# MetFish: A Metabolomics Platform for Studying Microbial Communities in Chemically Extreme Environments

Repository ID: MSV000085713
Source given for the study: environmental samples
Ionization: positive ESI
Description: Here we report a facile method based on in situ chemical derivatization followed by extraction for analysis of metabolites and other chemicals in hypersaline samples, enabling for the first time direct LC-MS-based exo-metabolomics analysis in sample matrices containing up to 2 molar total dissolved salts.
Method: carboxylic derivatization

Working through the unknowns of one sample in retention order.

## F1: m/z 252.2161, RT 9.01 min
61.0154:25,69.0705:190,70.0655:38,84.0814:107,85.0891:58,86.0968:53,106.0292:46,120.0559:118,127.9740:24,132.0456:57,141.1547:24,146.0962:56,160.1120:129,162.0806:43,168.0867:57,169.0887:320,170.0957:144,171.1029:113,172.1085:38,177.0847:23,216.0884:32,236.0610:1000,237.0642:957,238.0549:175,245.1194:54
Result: Ion formula C12H30NO4+; adduct and structure open. A better scan would help confirm this.

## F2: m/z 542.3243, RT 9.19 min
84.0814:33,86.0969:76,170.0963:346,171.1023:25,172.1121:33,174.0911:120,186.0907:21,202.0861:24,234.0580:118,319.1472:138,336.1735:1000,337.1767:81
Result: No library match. Formula: undetermined. By mass alone: 170.0963 C12H12N+, 86.0969 C5H12N+.

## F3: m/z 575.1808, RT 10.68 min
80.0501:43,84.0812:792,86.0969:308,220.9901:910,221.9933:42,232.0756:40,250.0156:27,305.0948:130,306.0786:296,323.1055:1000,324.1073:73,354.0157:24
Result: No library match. Candidate ion formulas, none certain: C17H36N4NaO14S+ (score 0.16, explains 100%); C29H32N2NaO7S+ (score 0.13, explains 96%). By mass alone: 86.0969 C5H12N+, 84.0812 C5H10N+. Commonly read as 86.0969 (leucine or isoleucine immonium), 84.0812 (lysine or pipecolate immonium), though other structures fit.

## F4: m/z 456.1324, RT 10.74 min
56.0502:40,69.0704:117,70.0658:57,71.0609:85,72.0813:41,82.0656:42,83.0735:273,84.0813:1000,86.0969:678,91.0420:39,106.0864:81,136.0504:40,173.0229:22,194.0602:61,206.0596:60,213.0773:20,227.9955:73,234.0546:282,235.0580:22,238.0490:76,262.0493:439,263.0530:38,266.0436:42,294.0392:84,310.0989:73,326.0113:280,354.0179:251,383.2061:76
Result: Likely formula C21H21N5O5S ([M+H]+, ion C21H22N5O5S+). (p = 0.88).
Assigned peaks: 69.0704: C5H9+ | 70.0658: C4H8N+ | 71.0609: C3H7N2+ | 72.0813: C4H10N+ | 82.0656: C5H8N+ | 84.0813: C5H10N+ | 86.0969: C5H12N+ | 106.0864: C4H12NO2+ | 136.0504: C6H6N3O+ | 262.0493: C8H12N3O5S+

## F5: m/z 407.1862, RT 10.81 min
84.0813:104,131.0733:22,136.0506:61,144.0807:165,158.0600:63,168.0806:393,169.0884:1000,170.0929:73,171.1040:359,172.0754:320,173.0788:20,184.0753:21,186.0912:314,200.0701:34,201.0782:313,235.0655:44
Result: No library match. Formula: undetermined. By mass alone: 158.0600 C10H8NO+, 144.0807 C10H10N+, 84.0813 C5H10N+.

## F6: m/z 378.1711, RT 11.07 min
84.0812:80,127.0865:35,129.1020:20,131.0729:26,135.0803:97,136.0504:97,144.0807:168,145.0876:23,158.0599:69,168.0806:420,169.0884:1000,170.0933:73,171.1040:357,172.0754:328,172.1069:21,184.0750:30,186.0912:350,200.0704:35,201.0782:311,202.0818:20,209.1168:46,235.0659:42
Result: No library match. Formula: undetermined. By mass alone: 144.0807 C10H10N+, 136.0504 C6H6N3O+, 135.0803 C9H11O+, 84.0812 C5H10N+.

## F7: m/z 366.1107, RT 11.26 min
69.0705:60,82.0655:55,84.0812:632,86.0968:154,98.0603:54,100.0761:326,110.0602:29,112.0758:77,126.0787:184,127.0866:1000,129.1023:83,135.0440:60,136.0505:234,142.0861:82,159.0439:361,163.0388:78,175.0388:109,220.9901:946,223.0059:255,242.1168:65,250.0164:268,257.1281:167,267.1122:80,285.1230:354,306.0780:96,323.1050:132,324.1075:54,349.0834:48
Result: Likely formula C16H19N3O5S ([M+H]+, ion C16H20N3O5S+). (p = 0.80).
Assigned peaks: 69.0705: C5H9+ | 82.0655: C5H8N+ | 84.0812: C5H10N+ | 86.0968: C5H12N+ | 98.0603: C5H8NO+ | 100.0761: C5H10NO+ | 112.0758: C6H10NO+ | 127.0866: C6H11N2O+ | 129.1023: C6H13N2O+ | 135.0440: C8H7O2+ | 136.0505: C6H6N3O+ | 142.0861: C7H12NO2+ | 159.0439: C10H7O2+ | 163.0388: C9H7O3+ | 175.0388: C10H7O3+ | 223.0059: C10H7O4S+ | 257.1281: C15H17N2O2+

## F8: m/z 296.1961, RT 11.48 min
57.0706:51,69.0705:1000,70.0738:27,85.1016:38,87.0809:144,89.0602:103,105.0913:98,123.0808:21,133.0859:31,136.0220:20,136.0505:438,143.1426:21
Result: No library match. Formula: undetermined. By mass alone: 105.0913 C5H13O2+, 89.0602 C4H9O2+, 87.0809 C5H11O+, 69.0705 C5H9+.

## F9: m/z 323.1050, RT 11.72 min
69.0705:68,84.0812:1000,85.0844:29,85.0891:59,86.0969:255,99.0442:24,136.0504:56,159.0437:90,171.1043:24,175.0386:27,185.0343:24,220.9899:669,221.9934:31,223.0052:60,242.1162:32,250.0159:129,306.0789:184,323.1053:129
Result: Likely formula C15H18N2O4S ([M+H]+, ion C15H19N2O4S+). (p = 0.71).
Assigned peaks: 69.0705: C5H9+ | 84.0812: C5H10N+ | 86.0969: C5H12N+ | 159.0437: C10H7O2+ | 323.1053: precursor

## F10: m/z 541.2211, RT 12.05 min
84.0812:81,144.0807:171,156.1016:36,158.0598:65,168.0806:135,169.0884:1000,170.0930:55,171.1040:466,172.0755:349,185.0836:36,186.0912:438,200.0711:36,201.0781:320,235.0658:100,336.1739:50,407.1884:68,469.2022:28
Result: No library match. Formula: undetermined. By mass alone: 144.0807 C10H10N+, 84.0812 C5H10N+.

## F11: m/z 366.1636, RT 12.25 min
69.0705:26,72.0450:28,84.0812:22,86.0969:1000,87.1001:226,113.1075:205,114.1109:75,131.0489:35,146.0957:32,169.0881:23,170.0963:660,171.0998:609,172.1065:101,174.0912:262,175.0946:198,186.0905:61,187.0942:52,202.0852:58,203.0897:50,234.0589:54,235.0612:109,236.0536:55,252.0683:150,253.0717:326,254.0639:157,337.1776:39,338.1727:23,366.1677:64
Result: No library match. Formula: undetermined. By mass alone: 170.0963 C12H12N+, 113.1075 C6H13N2+, 86.0969 C5H12N+.

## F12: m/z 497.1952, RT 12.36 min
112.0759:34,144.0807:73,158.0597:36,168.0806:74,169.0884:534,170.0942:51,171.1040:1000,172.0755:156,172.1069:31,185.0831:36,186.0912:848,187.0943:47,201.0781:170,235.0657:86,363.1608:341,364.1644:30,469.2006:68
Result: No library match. Formula: undetermined. By mass alone: 144.0807 C10H10N+.

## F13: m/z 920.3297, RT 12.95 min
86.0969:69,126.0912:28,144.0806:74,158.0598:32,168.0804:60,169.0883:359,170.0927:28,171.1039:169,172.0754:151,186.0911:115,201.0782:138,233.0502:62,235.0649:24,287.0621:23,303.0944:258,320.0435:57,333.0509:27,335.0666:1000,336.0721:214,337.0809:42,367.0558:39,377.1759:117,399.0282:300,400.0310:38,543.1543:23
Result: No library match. Formula: undetermined. By mass alone: 144.0806 C10H10N+, 86.0969 C5H12N+.

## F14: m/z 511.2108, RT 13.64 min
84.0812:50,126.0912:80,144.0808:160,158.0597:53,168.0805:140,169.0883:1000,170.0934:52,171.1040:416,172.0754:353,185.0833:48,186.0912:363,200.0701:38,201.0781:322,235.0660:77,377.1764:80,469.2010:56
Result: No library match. Formula: undetermined. By mass alone: 144.0808 C10H10N+, 126.0912 C7H12NO+.

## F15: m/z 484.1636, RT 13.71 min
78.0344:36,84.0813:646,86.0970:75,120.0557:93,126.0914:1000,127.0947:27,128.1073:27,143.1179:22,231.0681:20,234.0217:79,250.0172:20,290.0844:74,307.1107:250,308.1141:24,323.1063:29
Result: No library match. Candidate ion formulas, none certain: C23H26N5O5S+ (score 0.15, explains 95%). By mass alone: 126.0914 C7H12NO+, 120.0557 C6H6N3+, 86.0970 C5H12N+, 84.0813 C5H10N+. Commonly read as 84.0813 (lysine or pipecolate immonium), though other structures fit.

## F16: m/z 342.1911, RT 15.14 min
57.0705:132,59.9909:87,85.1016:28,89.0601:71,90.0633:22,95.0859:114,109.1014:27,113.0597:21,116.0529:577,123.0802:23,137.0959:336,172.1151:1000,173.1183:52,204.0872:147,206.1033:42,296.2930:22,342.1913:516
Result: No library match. Formula: undetermined. By mass alone: 95.0859 C7H11+, 89.0601 C4H9O2+, 57.0705 C4H9+.

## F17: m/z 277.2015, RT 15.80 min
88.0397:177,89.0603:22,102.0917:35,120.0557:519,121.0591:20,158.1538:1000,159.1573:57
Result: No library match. Candidate ion formulas, none certain: C15H25N4O+ (score 0.61, explains 67%). If right, neutral C15H24N4O, [M+H]+. Under C15H25N4O+: main product ions: 158.1538 C9H20NO+, 120.0557 C6H6N3+.

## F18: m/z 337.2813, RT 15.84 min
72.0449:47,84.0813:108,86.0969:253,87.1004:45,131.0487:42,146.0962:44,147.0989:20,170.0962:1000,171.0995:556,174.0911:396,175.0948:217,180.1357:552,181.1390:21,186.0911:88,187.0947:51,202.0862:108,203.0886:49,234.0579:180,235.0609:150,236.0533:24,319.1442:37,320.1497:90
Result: Ion formula C18H38N2NaO2+; adduct and structure open. A better scan would help confirm this.

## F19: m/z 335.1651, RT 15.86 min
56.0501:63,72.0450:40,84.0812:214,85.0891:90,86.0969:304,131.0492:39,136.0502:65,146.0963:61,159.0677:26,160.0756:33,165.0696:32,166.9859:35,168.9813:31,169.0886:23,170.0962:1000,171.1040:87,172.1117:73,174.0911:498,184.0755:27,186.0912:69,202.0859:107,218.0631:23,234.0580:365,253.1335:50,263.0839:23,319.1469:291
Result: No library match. Formula: undetermined. By mass alone: 146.0963 C10H12N+, 86.0969 C5H12N+, 84.0812 C5H10N+, 56.0501 C3H6N+. Commonly read as 84.0812 (lysine or pipecolate immonium), though other structures fit.
